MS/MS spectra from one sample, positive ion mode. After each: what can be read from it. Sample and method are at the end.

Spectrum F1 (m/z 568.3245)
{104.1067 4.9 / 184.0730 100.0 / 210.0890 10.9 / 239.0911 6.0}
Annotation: Tentatively the lipid PC 18:1;O2 (C26H50NO10P, [M+H]+). Estimated probability 0.83. It comes off at 14.0 min.
Peak assignments: 104.1067 = C5H14NO+; 184.0730 = C5H15NO4P+; 210.0890 = C7H17NO4P+; 239.0911 = C12H15O5+

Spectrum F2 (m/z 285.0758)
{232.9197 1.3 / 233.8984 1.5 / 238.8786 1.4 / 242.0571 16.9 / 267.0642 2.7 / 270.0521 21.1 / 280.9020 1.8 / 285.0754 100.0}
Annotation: [M+H]+ of C16H12O5; a weak lead is Acacetin, COc1ccc(-c2cc(=O)c3c(O)cc(O)cc3o2)cc1 or something close to it. Estimated probability 0.54. It comes off at 14.1 min.
Ranked candidates for C16H12O5 [M+H]+: Acacetin, COc1ccc(-c2cc(=O)c3c(O)cc(O)cc3o2)cc1 (21%); Genkwanin, COc1cc(O)c2c(=O)cc(-c3ccc(O)cc3)oc2c1 (8%); other (71%)
Peak assignments: 242.0571 = C14H10O4+•; 267.0642 = C16H11O4+; 270.0521 = C15H10O5+•; 285.0754 = C16H13O5+ (precursor)

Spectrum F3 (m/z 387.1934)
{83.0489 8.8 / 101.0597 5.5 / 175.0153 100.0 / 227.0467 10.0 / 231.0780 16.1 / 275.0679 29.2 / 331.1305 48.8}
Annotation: Mass differences fit C4H8 to 331.1305. Low-mass fragments fit 101.0597 C5H9O2+, 83.0489 C5H7O+. No confident formula. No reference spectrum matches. It comes off at 14.2 min.

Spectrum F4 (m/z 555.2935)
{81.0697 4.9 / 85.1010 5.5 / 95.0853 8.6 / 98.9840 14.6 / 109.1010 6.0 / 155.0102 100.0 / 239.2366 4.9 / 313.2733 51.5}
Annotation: Probably LPI 16:0, C25H49O12P, as [M+H-H2O]+. Estimated probability 0.82. It comes off at 14.3 min.
Peak assignments: 81.0697 = C6H9+; 85.1010 = C6H13+; 95.0853 = C7H11+; 98.9840 = H4O4P+; 109.1010 = C8H13+; 155.0102 = C3H8O5P+; 239.2366 = C16H31O+; 313.2733 = C19H37O3+

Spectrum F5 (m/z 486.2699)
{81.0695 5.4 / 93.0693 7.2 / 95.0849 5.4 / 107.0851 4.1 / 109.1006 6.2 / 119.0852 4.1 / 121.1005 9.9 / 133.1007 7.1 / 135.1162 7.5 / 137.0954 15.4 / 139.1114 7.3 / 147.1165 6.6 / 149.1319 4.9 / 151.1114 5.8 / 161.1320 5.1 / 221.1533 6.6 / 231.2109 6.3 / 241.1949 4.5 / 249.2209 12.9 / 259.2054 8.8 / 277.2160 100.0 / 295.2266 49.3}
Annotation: Ion formula probably C24H40NO9+. This scan alone may not settle the call. Estimated probability 0.78. It comes off at 14.4 min.
Peak assignments: 81.0695 = C6H9+; 93.0693 = C7H9+; 95.0849 = C7H11+; 107.0851 = C8H11+; 109.1006 = C8H13+; 119.0852 = C9H11+; 121.1005 = C9H13+; 133.1007 = C10H13+; 135.1162 = C10H15+; 137.0954 = C9H13O+; 139.1114 = C9H15O+; 147.1165 = C11H15+; 149.1319 = C11H17+; 151.1114 = C10H15O+; 161.1320 = C12H17+; 221.1533 = C14H21O2+; 231.2109 = C17H27+; 241.1949 = C18H25+; 249.2209 = C17H29O+; 259.2054 = C18H27O+; 277.2160 = C18H29O2+; 295.2266 = C18H31O3+

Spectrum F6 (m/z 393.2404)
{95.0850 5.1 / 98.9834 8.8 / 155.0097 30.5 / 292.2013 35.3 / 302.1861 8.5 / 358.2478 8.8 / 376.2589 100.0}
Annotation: Ion formula probably C19H38O6P+. Some main peaks are unassigned, so the spectrum may be mixed. It comes off at 14.1 min.

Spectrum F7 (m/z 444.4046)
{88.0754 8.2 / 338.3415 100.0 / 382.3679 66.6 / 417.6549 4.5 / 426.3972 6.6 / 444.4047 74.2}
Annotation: C26H54NO4+; most likely C26H53NO4 as [M+H]+. No structure assigned. Estimated probability 0.84. It comes off at 14.5 min.
Ranked candidates for C26H53NO4 [M+H]+: CCCCCCCCC=CCCCCCCCCN(CCOCCO)CCOCCO (12%); CCCCCCCCC=CCCCCCCCCN(CCOC(C)O)CCOC(C)O (5%); other (83%)
Peak assignments: 88.0754 = C4H10NO+; 338.3415 = C22H44NO+; 444.4047 = C26H54NO4+ (precursor)

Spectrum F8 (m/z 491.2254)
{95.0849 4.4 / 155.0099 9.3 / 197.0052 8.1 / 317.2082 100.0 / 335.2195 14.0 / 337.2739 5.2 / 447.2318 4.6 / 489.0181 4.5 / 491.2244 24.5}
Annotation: C24H36NaO9+; most likely C24H36O9 as [M+Na]+. No structure assigned. Estimated probability 0.73. It comes off at 14.4 min.
Peak assignments: 95.0849 = C7H11+; 197.0052 = C6H6NaO6+; 317.2082 = C18H30NaO3+; 335.2195 = C20H31O4+; 491.2244 = C24H36NaO9+ (precursor)

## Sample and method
Organism: Sorghum bicolor
Mass spectrometer: Orbitrap Fusion
Study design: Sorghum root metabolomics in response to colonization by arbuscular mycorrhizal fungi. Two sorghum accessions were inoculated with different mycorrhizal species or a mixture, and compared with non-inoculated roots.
Preparation in this study: Roots ground under dry ice, methanol-chloroform-water extraction, polar phase concentrated 5x; Acquity HSS T3 UPLC, water/acetonitrile with formic acid, Orbitrap Fusion, positive ESI, data-dependent HCD MS2.
Run details: strain: accession PI29; material: root; method: HSS T3 reversed-phase LC, positive ESI, Orbitrap Fusion
Data set: Sorghum Root Metabolomics
Tags: Sorghum, root, plant
